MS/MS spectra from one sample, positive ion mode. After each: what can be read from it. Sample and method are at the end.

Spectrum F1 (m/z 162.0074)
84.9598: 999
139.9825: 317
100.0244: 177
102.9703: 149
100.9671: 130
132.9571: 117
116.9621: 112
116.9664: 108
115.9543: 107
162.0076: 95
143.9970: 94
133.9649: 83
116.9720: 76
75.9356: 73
Probably not a sample metabolite as such: magnesium adduct ion, MgC3H8NO3S+. Observed at 12 s.

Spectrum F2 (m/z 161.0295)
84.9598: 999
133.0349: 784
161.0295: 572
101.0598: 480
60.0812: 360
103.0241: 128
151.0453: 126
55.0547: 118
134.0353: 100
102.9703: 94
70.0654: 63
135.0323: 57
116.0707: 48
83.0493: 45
Mass differences fit CO to 133.0349. Observed at 16 s.

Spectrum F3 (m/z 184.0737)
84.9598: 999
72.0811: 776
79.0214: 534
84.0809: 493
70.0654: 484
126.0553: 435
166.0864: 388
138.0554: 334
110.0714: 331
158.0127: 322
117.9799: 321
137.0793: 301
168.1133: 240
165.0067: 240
Best ion formula, uncertain: C7H15KNO2+. Another ion of the same compound would help confirm this. Some main peaks are unassigned, so the spectrum may be mixed. Observed at 16 s.

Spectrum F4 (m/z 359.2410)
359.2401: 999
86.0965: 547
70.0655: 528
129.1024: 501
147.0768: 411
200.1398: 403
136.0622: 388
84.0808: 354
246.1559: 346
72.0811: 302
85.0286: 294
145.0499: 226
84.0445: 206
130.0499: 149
Formula candidates: C15H31N6O4+ (100% of fragment height). By mass alone: 147.0768 C5H11N2O3+, 145.0499 C6H9O4+, 136.0622 C5H6N5+, 130.0499 C5H8NO3+, 129.1024 C6H13N2O+, 86.0965 C5H12N+, 85.0286 C4H5O2+, 84.0808 C5H10N+, 84.0445 C4H6NO+, 72.0811 C4H10N+, 70.0655 C4H8N+. Often a marker: 136.0622 (protonated adenine), 86.0965 (leucine or isoleucine immonium), 84.0808 (lysine or pipecolate immonium); isomers are possible. Observed at 25 s.

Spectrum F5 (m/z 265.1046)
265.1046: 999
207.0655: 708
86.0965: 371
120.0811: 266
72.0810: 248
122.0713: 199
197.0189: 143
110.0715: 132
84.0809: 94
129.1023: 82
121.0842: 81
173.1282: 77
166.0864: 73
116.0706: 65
By mass alone: 173.1282 C8H17N2O2+, 129.1023 C6H13N2O+, 122.0713 C6H8N3+, 120.0811 C8H10N+, 116.0706 C5H10NO2+, 110.0715 C5H8N3+, 86.0965 C5H12N+, 84.0809 C5H10N+, 72.0810 C4H10N+. Often a marker: 120.0811 (phenylalanine immonium), 110.0715 (histidine immonium), 86.0965 (leucine or isoleucine immonium); isomers are possible. Observed at 129 s.

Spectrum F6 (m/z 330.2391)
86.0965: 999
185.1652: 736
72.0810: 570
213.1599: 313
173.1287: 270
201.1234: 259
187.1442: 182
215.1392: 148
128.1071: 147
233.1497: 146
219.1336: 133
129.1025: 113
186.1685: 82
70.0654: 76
Likely formula C16H31N3O4 ([M+H]+, ion C16H32N3O4+). Observed at 135 s.
Peaks: 233.1497: C10H21N2O4+ loss of C6H11N; 219.1336: C9H19N2O4+; 215.1392: C10H19N2O3+; 213.1599: C11H21N2O2+; 201.1234: C9H17N2O3+; 187.1442: C9H19N2O2+; 185.1652: C10H21N2O+; 173.1287: C8H17N2O2+; 129.1025: C6H13N2O+; 128.1071: C7H14NO+; 86.0965: C5H12N+; 72.0810: C4H10N+; 70.0654: C4H8N+
Candidates for C16H31N3O4 [M+H]+, with the chance of each: Leu-Val-Val, CC(C)CC(N)C(=O)NC(C(=O)NC(C(=O)O)C(C)C)C(C)C (11%); Ile-Val-Val, CCC(C)C(N)C(=O)NC(C(=O)NC(C(=O)O)C(C)C)C(C)C (5%); Val-Ile-Val, CCC(C)C(NC(=O)C(N)C(C)C)C(=O)NC(C(=O)O)C(C)C (5%); Val-Leu-Val, CC(C)CC(NC(=O)C(N)C(C)C)C(=O)NC(C(=O)O)C(C)C (3%); other (76%)

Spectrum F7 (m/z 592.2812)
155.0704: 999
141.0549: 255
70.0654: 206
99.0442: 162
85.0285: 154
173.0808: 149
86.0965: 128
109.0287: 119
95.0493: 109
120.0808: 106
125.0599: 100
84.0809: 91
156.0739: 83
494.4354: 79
Best ion formula, uncertain: C23H46NO16+. Observed at 142 s.
Peaks: 173.0808: C8H13O4+; 155.0704: C8H11O3+; 141.0549: C7H9O3+; 125.0599: C7H9O2+; 109.0287: C6H5O2+; 99.0442: C5H7O2+; 95.0493: C6H7O+; 85.0285: C4H5O2+

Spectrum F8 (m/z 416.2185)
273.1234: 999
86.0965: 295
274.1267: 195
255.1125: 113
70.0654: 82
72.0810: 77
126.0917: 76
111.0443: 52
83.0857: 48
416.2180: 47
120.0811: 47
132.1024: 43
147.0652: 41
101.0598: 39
Best ion formula, uncertain: C22H30N3O5+. Observed at 165 s.
Peaks: 416.2180: precursor; 273.1234: C15H17N2O3+; 255.1125: C15H15N2O2+; 147.0652: C6H11O4+; 132.1024: C6H14NO2+; 126.0917: C7H12NO+; 120.0811: C8H10N+; 111.0443: C6H7O2+; 86.0965: C5H12N+; 83.0857: C6H11+; 72.0810: C4H10N+; 70.0654: C4H8N+

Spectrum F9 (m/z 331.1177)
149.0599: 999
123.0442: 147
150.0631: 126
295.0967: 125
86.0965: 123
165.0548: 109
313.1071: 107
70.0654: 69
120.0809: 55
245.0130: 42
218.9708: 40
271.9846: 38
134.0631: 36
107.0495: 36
Formula candidates: C10H25N2O6P2+ (70% of fragment height). Mass differences fit H2O to 313.1071, 2 H2O to 295.0967. By mass alone: 123.0442 C7H7O2+, 120.0809 C8H10N+, 86.0965 C5H12N+, 70.0654 C4H8N+. Observed at 172 s.

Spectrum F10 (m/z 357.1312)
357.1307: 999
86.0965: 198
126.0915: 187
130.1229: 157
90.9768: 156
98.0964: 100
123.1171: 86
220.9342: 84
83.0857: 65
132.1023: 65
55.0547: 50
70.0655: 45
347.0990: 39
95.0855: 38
By mass alone: 132.1023 C6H14NO2+, 130.1229 C7H16NO+, 126.0915 C7H12NO+, 123.1171 C9H15+, 98.0964 C6H12N+, 95.0855 C7H11+, 86.0965 C5H12N+, 83.0857 C6H11+, 70.0655 C4H8N+, 55.0547 C4H7+. Often a marker: 86.0965 (leucine or isoleucine immonium), 70.0655 (proline immonium); isomers are possible. Observed at 183 s.

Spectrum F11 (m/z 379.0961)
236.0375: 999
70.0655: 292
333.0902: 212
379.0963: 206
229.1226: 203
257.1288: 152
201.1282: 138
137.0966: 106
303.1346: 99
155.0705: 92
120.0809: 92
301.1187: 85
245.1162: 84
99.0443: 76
[M+H]+ of C17H18N2O6S, probably Carbenicillin, CC1(C)SC2C(N=C(O)C(C(=O)O)c3ccccc3)C(=O)N2C1C(=O)O. Likely class: Carboxylic acids and derivatives. Observed at 193 s.
Peaks: 379.0963: precursor; 333.0902: C16H17N2O4S+ loss of CH2O2; 303.1346: C16H19N2O4+ loss of CO2S; 301.1187: C16H17N2O4+ loss of CH2O2S; 257.1288: C15H17N2O2+; 236.0375: C11H10NO3S+; 229.1226: C15H17O2+; 201.1282: C14H17O+; 155.0705: C8H11O3+; 137.0966: C9H13O+; 120.0809: C8H10N+; 99.0443: C5H7O2+; 70.0655: C4H8N+
Candidates for C17H18N2O6S [M+H]+, with the chance of each: Carbenicillin, CC1(C)SC2C(N=C(O)C(C(=O)O)c3ccccc3)C(=O)N2C1C(=O)O (76%); other (24%)

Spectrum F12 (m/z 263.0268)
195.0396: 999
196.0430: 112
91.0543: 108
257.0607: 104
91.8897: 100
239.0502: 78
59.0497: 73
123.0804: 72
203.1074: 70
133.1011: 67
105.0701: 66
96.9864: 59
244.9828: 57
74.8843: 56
Unknown. Observed at 207 s.

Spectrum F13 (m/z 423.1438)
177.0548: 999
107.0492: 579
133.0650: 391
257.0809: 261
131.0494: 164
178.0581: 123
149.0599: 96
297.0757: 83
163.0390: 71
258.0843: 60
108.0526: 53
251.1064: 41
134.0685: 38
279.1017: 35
Best ion formula, uncertain: C24H23O7+. Another ion of the same compound would help confirm this. Observed at 209 s.
Peaks: 297.0757: C17H13O5+; 257.0809: C15H13O4+; 251.1064: C17H15O2+; 177.0548: C10H9O3+; 163.0390: C9H7O3+; 149.0599: C9H9O2+; 133.0650: C9H9O+; 131.0494: C9H7O+; 107.0492: C7H7O+

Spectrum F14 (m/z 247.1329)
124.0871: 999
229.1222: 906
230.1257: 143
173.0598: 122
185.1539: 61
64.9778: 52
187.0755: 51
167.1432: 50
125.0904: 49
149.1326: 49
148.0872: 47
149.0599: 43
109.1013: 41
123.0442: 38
Best ion formula, uncertain: C15H19O3+. Observed at 238 s.

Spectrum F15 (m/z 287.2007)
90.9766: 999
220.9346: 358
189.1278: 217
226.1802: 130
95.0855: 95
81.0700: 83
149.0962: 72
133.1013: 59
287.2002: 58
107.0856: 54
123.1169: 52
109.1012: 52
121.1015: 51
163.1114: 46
Best ion formula, uncertain: C19H27O2+. Some main peaks are unassigned, so the spectrum may be mixed. Observed at 253 s.

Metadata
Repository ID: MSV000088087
